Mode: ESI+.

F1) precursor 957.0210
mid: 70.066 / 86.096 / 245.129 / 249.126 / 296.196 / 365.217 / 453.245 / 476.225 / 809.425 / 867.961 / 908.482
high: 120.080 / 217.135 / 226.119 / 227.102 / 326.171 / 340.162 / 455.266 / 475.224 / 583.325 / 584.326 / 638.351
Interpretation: By mass alone: 120.080 C8H10N+, 86.096 C5H12N+, 70.066 C4H8N+. No confident formula. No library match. RT 324 s.

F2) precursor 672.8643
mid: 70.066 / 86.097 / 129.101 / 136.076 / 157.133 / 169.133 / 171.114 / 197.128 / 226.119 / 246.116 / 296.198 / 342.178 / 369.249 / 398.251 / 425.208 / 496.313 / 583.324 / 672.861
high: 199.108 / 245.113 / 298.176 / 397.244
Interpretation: By mass alone: 157.133 C8H17N2O+, 136.076 C8H10NO+, 86.097 C5H12N+, 70.066 C4H8N+. No confident formula. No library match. RT 280 s.

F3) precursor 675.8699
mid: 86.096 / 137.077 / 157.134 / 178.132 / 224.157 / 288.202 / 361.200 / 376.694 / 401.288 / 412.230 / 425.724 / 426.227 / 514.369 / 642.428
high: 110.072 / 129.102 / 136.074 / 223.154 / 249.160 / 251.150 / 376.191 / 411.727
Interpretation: By mass alone: 157.134 C8H17N2O+, 86.096 C5H12N+. No confident formula. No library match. RT 297 s.

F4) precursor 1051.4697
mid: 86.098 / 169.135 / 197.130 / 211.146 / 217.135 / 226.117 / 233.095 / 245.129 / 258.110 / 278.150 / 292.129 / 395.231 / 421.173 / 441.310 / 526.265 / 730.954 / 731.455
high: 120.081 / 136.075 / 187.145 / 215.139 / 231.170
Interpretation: By mass alone: 120.081 C8H10N+. No confident formula. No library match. RT 341 s.

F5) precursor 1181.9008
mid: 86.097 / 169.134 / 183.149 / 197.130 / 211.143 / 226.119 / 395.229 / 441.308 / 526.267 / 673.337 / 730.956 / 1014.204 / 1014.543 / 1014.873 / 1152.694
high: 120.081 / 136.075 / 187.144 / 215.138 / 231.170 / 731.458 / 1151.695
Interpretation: By mass alone: 169.134 C9H17N2O+, 136.075 C8H10NO+, 120.081 C8H10N+, 86.097 C5H12N+. No confident formula. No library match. RT 332 s.

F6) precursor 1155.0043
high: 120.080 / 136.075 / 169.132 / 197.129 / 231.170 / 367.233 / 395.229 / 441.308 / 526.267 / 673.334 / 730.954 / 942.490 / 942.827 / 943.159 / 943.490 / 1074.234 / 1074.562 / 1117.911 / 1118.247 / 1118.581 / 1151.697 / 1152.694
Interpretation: By mass alone: 120.080 C8H10N+. No confident formula. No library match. RT 324 s.

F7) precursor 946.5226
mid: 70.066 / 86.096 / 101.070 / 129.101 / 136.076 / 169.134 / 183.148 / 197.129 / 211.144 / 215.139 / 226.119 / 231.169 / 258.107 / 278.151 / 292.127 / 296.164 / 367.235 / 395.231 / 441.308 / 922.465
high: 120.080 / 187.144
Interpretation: By mass alone: 136.076 C8H10NO+, 120.080 C8H10N+, 101.070 C4H9N2O+, 86.096 C5H12N+. No confident formula. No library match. RT 325 s.

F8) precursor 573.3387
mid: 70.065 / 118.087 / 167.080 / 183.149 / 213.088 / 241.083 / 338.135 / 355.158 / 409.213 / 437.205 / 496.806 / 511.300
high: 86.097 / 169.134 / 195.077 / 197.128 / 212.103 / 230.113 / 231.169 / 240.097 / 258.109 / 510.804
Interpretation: By mass alone: 169.134 C9H17N2O+, 86.097 C5H12N+, 70.065 C4H8N+. No confident formula. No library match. RT 289 s.

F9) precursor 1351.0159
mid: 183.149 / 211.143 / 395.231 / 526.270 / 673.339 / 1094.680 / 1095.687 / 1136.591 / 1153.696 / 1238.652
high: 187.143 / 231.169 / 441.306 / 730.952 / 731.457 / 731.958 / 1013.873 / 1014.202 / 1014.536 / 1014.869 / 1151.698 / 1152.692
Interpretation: No confident formula. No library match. RT 335 s.

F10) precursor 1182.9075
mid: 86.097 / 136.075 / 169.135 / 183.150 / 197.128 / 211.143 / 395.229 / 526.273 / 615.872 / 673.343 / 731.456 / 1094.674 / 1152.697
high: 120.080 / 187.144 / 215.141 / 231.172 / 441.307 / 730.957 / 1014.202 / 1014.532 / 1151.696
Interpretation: By mass alone: 120.080 C8H10N+. No confident formula. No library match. RT 334 s.

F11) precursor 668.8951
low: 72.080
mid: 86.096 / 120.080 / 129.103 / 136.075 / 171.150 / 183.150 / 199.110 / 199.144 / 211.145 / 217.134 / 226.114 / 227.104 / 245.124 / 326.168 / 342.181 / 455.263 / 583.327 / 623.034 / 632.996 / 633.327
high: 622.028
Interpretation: By mass alone: 129.103 C6H13N2O+, 120.080 C8H10N+, 86.096 C5H12N+, 72.080 C4H10N+. No confident formula. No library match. RT 300 s.

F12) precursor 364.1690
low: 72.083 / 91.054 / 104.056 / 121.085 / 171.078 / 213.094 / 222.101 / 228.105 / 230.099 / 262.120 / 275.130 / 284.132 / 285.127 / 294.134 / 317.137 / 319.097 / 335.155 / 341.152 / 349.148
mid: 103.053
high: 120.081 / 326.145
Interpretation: By mass alone: 120.081 C8H10N+, 103.053 C8H7+. No confident formula. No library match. RT 297 s.

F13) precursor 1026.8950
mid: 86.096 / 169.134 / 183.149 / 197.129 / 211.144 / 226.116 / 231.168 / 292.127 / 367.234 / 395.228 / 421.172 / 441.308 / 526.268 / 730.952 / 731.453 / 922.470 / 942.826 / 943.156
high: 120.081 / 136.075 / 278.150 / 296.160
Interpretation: By mass alone: 169.134 C9H17N2O+, 120.081 C8H10N+, 86.096 C5H12N+. No confident formula. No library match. RT 326 s.

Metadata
Source given for the study: food metagenome
Acquired on: maXis
Material: Cheese_cow_soft_not_bloomy
Setting: solid material, frozen
Extract: ethanol-water (19:1)
Method: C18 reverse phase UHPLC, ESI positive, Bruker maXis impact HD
Study: GFOP - Food - Beverage - Data set 1
Keywords: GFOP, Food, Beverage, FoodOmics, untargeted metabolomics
